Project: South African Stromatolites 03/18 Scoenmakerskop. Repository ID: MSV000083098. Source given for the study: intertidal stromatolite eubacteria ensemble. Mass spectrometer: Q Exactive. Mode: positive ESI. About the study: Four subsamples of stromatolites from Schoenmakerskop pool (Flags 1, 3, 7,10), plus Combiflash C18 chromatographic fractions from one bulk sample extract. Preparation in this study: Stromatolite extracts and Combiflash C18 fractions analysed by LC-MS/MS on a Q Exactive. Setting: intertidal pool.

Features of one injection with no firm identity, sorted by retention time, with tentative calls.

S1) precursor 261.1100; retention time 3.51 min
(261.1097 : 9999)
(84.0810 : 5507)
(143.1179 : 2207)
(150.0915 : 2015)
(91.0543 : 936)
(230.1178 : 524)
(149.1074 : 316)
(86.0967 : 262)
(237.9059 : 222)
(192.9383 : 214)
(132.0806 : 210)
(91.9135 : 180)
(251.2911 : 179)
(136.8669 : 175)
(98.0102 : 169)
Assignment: Fragments with one fitting formula: 150.0915 C9H12NO+, 149.1074 C9H13N2+, 143.1179 C7H15N2O+, 91.0543 C7H7+, 84.0810 C5H10N+. Commonly read as 91.0543 (benzyl or tropylium), 84.0810 (lysine or pipecolate immonium), though other structures fit. No formula scored well. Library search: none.

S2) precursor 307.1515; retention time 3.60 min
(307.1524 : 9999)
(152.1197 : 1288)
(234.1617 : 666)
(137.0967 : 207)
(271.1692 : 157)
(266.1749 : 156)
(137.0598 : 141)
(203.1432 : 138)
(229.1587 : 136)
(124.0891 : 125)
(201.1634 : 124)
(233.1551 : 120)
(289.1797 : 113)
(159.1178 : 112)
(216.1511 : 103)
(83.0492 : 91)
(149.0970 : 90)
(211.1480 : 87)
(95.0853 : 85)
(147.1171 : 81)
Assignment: Fragments with one fitting formula: 147.1171 C11H15+, 137.0967 C9H13O+, 95.0853 C7H11+, 83.0492 C5H7O+. No formula scored well. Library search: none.

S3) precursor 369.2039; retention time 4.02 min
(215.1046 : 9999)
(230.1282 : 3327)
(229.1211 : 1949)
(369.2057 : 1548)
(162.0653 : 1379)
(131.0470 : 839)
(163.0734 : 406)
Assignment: No formula scored well. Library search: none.

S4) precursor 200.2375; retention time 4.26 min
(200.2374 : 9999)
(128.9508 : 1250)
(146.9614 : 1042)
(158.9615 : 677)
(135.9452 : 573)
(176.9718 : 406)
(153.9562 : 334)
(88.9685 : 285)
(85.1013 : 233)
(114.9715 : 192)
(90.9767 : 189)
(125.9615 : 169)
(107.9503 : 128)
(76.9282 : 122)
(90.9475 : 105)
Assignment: Tentative composition C13H30N+. The call may need more than this one scan.

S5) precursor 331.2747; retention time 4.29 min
(331.2745 : 9999) (C21H35N2O+ (precursor))
(127.0867 : 5214) (C6H11N2O+)
(179.1182 : 2157) (C10H15N2O+)
(98.9841 : 806)
(205.1946 : 359) (C15H25+)
(165.1022 : 287) (C9H13N2O+)
(167.1177 : 273) (C9H15N2O+)
(109.1012 : 267) (C8H13+)
(221.1653 : 227) (C13H21N2O+)
(195.1493 : 211) (C11H19N2O+)
(153.1026 : 170)
Assignment: Tentative composition C21H35N2O+.

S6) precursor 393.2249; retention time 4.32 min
(393.2250 : 9999) (C20H34NaO6+ (precursor))
(317.2094 : 2372) (C18H30NaO3+ loss of C2H4O3)
(361.1979 : 1606) (C19H30NaO5+ loss of CH4O)
(292.1282 : 1310) (C14H21NaO5+•)
(149.0213 : 580) (C6H6NaO3+)
(118.9616 : 250)
Assignment: Tentative composition C20H34NaO6+.

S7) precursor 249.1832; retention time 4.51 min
(121.1012 : 9999) (C9H13+)
(249.1830 : 9501) (C14H26NaO2+ (precursor))
(231.1375 : 2219)
(84.9599 : 1431)
(143.9968 : 971)
(105.0702 : 728) (C8H9+)
(217.1580 : 682)
(97.0652 : 529) (C6H9O+)
(141.9259 : 505)
Assignment: C14H26NaO2+; most likely C14H26O2 as [M+Na]+. No structure assigned. This ion alone may not settle the call.

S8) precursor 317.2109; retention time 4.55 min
(109.1013 : 9999) (C8H13+)
(127.1117 : 1576) (C8H15O+)
(317.2088 : 1290) (C20H29O3+ (precursor))
(137.0963 : 668) (C9H13O+)
(95.0856 : 633) (C7H11+)
(95.0492 : 453) (C6H7O+)
(145.1016 : 348)
Assignment: C20H29O3+; most likely C20H28O3 as [M+H]+. No structure assigned. Likely class: Prenol lipids.
Possible structures for C20H28O3 [M+H]+ (probability): 5,6-epoxyretinoate, CC(C=CC12OC1(C)CCCC2(C)C)=CC=CC(C)=CC(=O)O (0.15); CC(C=CC=C(C)C=CC(=O)C1(C)CC(O)CC1(C)C)=CC=O (0.13); 3,7,11,11-tetramethyl-10,15-dioxohexadeca-2,4,6,8-tetraenal, CC(=O)CCCC(C)(C)C(=O)C=CC(C)=CC=CC(C)=CC=O (0.04); other (0.68)
